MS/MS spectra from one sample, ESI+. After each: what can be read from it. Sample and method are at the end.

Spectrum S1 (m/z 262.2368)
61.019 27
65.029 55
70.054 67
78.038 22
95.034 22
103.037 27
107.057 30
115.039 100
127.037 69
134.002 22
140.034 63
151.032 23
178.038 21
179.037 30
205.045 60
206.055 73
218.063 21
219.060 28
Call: Ion formula C14H32NO3+; adduct and structure open. This scan alone may not settle the call. Much of the strong signal is not assigned to this ion. It comes off at 1.5 min.

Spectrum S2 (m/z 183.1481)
51.021 20 C4H3+
54.033 35 C3H4N+
55.052 33
63.023 47 C5H3+
65.039 76 C5H5+
66.043 15
69.050 21
70.065 31 C4H8N+
71.069 24
74.014 17
88.027 36
89.038 100 C7H5+ (loss of C3H14N2O)
102.042 34
108.079 29 C7H10N+ (loss of C3H9NO)
115.052 65
127.054 44
139.036 21
141.052 15
Call: Likely formula C10H18N2O ([M+H]+, ion C10H19N2O+). This scan alone may not settle the call. (p = 0.75). It comes off at 1.2 min.

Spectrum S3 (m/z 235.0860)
63.019 12
89.037 29 C7H5+
91.054 38 C7H7+
115.053 28 C9H7+
126.044 13
127.050 12
128.047 34
140.049 14 C10H6N+ (loss of C5H5NO)
150.045 12
151.054 100 C12H7+ (loss of C3H4N2O)
152.057 36
166.059 13
176.049 29
177.057 26
178.062 41
179.061 20 C12H7N2+ (loss of C3H4O)
204.063 14
205.074 66 C14H9N2+ (loss of CH2O)
Call: Likely formula C15H10N2O ([M+H]+, ion C15H11N2O+). (p = 0.78). It comes off at 1.5 min.

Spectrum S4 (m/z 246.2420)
53.038 87 C4H5+
55.053 16 C4H7+
56.048 69
56.965 73
57.070 100 C4H9+
70.063 49 C4H8N+
72.006 15
90.045 34
180.075 25
206.092 5
232.091 12
Call: Ion formula probably C14H32NO2+. Class: Fatty Acyls. (p = 0.85). It comes off at 1.7 min.
Possible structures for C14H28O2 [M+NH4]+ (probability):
  Ethyl dodecanoate, CCCCCCCCCCCC(=O)OCC 30%
  Hexyl octanoate, CCCCCCCC(=O)OCCCCCC 7%
  Heptyl heptanoate, CCCCCCCOC(=O)CCCCCC 4%
  not listed 59%

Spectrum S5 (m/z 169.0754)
51.022 100 C4H3+
55.053 17
58.066 15
63.022 86 C5H3+
64.029 25
65.037 69 C5H5+
72.932 18
74.017 29
75.021 85
80.045 14
87.023 18
88.028 13
89.037 82 C7H5+ (loss of C4H4N2)
102.043 22
114.040 29
115.053 42 C9H7+ (loss of C2H2N2)
140.044 14
140.058 14
Call: [M+H]+ of C11H8N2; best candidate, uncertain: Norharman, c1ccc2c(c1)[nH]c1cnccc12. (p = 0.51). It comes off at 1.7 min.
Possible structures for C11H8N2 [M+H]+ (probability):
  Norharman, c1ccc2c(c1)[nH]c1cnccc12 51%
  C1=Cc2c[nH]c3cccc(c23)C=N1 4%
  not listed 45%

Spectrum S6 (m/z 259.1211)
51.022 10 C4H3+
65.038 39 C5H5+
77.038 45 C6H5+
91.053 40 C7H7+
92.054 18
101.037 12 C8H5+
114.046 20
115.054 29 C9H7+
127.052 100
128.051 60
129.057 13
140.048 22 C10H6N+
152.046 23
153.055 16
154.064 57 C11H8N+
179.061 19 C12H7N2+ (loss of C6H8)
193.073 12
255.088 18
Call: Likely formula C18H14N2 ([M+H]+, ion C18H15N2+). (p = 0.95). It comes off at 1.6 min.
Possible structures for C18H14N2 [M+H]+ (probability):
  1-benzyl-9H-pyrido[3,4-b]indole, c1ccc(Cc2nccc3c2[nH]c2ccccc23)cc1 9%
  Marinoquinoline C, c1ccc(Cc2nc3ccccc3c3cc[nH]c23)cc1 4%
  not listed 87%

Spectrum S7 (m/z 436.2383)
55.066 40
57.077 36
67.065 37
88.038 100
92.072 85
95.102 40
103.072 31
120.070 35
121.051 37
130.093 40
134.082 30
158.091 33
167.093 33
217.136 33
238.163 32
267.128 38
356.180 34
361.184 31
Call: By mass alone: 88.038 C3H6NO2+. It comes off at 1.7 min.

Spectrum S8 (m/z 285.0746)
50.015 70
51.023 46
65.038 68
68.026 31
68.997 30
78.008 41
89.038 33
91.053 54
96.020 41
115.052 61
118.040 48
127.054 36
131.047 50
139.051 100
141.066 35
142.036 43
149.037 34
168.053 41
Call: Likely formula C16H12O5 ([M+H]+, ion C16H13O5+). It comes off at 1.6 min.

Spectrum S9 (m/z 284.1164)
55.054 34
56.048 23 C3H6N+
65.037 23 C5H5+
66.042 17
71.059 15
77.037 36 C6H5+
89.038 26 C7H5+
91.055 15 C7H7+
113.036 46
114.033 15
115.053 73 C9H7+
116.052 30
117.057 21
128.048 17 C9H6N+
140.049 100 C10H6N+
153.056 15
216.074 18
255.088 31 C18H11N2+ (loss of CH3N)
Call: Likely formula C19H13N3 ([M+H]+, ion C19H14N3+). (p = 0.89). It comes off at 1.7 min.
Possible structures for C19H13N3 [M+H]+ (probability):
  Eudistomin U, c1ccc2c(-c3nccc4c3[nH]c3ccccc34)c[nH]c2c1 11%
  Marinoquinoline E, c1ccc2c(c1)nc(-c1c[nH]c3ccccc13)c1[nH]ccc12 10%
  not listed 79%

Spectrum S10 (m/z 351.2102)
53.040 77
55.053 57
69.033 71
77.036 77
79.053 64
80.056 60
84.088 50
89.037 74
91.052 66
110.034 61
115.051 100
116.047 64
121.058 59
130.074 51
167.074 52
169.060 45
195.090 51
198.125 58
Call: By mass alone: 55.053 C4H7+, 53.040 C4H5+. It comes off at 1.7 min.

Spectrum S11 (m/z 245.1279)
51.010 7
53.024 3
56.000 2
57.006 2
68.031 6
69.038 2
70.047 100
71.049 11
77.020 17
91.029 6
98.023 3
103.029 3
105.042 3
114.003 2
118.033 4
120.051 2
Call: Ion formula probably C14H17N2O2+. This scan alone may not settle the call. Much of the strong signal is not assigned to this ion. It comes off at 1.3 min.

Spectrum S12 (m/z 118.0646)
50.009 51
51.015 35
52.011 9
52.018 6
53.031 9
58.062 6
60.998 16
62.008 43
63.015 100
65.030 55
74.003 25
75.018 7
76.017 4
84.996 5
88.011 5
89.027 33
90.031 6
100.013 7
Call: Ion formula probably C8H8N+. Much of the strong signal is not assigned to this ion. It comes off at 1.5 min.

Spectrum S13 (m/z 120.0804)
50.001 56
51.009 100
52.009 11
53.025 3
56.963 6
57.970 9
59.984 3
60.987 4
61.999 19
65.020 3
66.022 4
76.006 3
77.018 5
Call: Ion formula C8H10N+; adduct and structure open. This scan alone may not settle the call. (p = 0.93). It comes off at 1.3 min.

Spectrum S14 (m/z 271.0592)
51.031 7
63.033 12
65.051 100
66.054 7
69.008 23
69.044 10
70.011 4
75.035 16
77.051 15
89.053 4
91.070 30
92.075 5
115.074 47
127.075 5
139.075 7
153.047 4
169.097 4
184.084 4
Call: Ion formula C15H11O5+; adduct and structure open. This scan alone may not settle the call. Much of the strong signal is not assigned to this ion. It comes off at 1.7 min.

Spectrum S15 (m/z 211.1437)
56.050 7 C3H6N+
56.962 16
63.019 9
65.040 13 C5H5+
70.064 100 C4H8N+
77.039 15 C6H5+
78.045 15
89.036 19 C2H5N2O2+
98.050 9
102.042 8
103.039 9
113.037 14
115.052 21
116.050 20 C8H6N+ (loss of C3H13NO2)
126.043 9
127.052 10
128.055 7
138.046 12
Call: Ion formula probably C11H19N2O2+. (p = 0.86). It comes off at 1.2 min.

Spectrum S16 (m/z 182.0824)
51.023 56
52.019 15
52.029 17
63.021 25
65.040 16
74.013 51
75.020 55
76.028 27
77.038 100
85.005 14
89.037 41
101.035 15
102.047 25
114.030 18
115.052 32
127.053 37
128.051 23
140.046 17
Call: Losses from the precursor: 3 H2O to 128.051. By mass alone: 65.040 C5H5+, 52.019 C3H2N+, 51.023 C4H3+. It comes off at 1.4 min.

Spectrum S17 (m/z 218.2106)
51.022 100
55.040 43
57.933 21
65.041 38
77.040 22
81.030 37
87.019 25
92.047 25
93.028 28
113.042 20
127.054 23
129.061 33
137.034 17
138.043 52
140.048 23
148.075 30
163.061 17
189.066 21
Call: Ion formula probably C12H28NO2+. Much of the strong signal is not assigned to this ion. It comes off at 1.4 min.

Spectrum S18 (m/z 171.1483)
51.022 87 C4H3+
55.017 33 C3H3O+
55.054 71 C4H7+
56.965 10
62.013 20
63.023 21 C5H3+
65.037 16 C5H5+
75.023 10
77.037 100 C6H5+ (loss of C3H14N2O)
80.970 16
87.022 19
88.017 10
89.037 29 C7H5+ (loss of C2H14N2O)
91.051 18
101.038 13
102.046 19
115.052 16
126.035 18
Call: Likely formula C9H18N2O ([M+H]+, ion C9H19N2O+). (p = 0.70). It comes off at 1.7 min.

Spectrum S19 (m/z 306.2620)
57.070 81 C4H9+
66.032 21
69.035 18 C4H5O+
70.065 62 C4H8N+
77.038 100 C6H5+
78.045 26
91.052 37
93.055 39 C3H9O3+
94.065 28 C6H8N+
100.918 16
115.055 31
120.080 21 C8H10N+
127.050 16
152.055 17
166.055 21
180.074 24
217.090 21
219.089 22
Call: Ion formula C16H36NO4+; adduct and structure open. This scan alone may not settle the call. (p = 0.97). It comes off at 1.5 min.

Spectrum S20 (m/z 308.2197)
53.037 14 C4H5+
77.037 13 C6H5+
91.056 14
94.064 100 C6H8N+
95.066 19
106.064 15 C7H8N+
115.052 11
122.059 48 C7H8NO+
123.064 22
128.047 11
135.066 19
136.072 25
177.056 16
178.063 24
180.080 11
203.060 11
205.075 29
206.080 24
Call: Ion formula probably C18H30NO3+. This scan alone may not settle the call. (p = 0.83). It comes off at 1.6 min.
Possible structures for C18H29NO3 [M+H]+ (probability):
  Betaxolol, CC(C)NCC(O)COc1ccc(CCOCC2CC2)cc1 25%
  not listed 75%

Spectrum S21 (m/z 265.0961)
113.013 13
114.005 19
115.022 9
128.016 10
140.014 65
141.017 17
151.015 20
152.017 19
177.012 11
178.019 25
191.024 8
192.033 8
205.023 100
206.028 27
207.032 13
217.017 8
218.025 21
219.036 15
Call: Ion formula probably C16H13N2O2+. This scan alone may not settle the call. Much of the strong signal is not assigned to this ion. It comes off at 1.3 min.

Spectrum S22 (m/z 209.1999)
53.039 9 C4H5+
55.054 100 C4H7+
56.055 5
65.038 8 C5H5+
67.036 8
70.065 9 C4H8N+
77.036 8
78.030 8
81.031 5
87.026 7
89.040 5
91.988 9
114.044 11
117.059 7
131.061 9
154.059 12
155.076 12
166.068 8
Call: Ion formula C13H25N2+; adduct and structure open. This scan alone may not settle the call. (p = 0.96). It comes off at 1.6 min.
Possible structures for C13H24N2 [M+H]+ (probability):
  N,N'-dicyclohexylmethanimidamide, C(=NC1CCCCC1)NC1CCCCC1 13%
  not listed 87%

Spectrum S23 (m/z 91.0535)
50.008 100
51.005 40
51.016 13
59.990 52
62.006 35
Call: Ion formula probably C7H7+. This scan alone may not settle the call. Much of the strong signal is not assigned to this ion. It comes off at 1.2 min.

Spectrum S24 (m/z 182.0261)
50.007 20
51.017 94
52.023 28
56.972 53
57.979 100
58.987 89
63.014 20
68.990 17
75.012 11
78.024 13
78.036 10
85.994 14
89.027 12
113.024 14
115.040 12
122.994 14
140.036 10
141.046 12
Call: Ion formula probably C8H8NO2S+. This scan alone may not settle the call. Much of the strong signal is not assigned to this ion. It comes off at 1.3 min.

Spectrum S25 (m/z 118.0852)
50.014 44
51.022 100 C4H3+ (loss of CH9NO2)
56.045 7
57.051 9
58.064 26 C3H8N+ (loss of C2H4O2)
61.005 25
62.015 5
63.021 35
65.039 7 C5H5+ (loss of 2 H2O + NH3)
68.992 10
74.012 24
75.018 5
77.012 7
78.044 11
89.106 7
Call: Ion formula probably C5H12NO2+. (p = 0.67). It comes off at 1.7 min.

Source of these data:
Sample origin: Antarctic bacteria
MS platform: Agilent QTOF
Preparation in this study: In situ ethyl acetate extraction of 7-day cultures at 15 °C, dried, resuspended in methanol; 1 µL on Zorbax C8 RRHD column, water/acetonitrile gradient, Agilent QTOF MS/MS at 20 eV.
Treatment: lipopolysaccharide (LPS)
Medium: IMA
Data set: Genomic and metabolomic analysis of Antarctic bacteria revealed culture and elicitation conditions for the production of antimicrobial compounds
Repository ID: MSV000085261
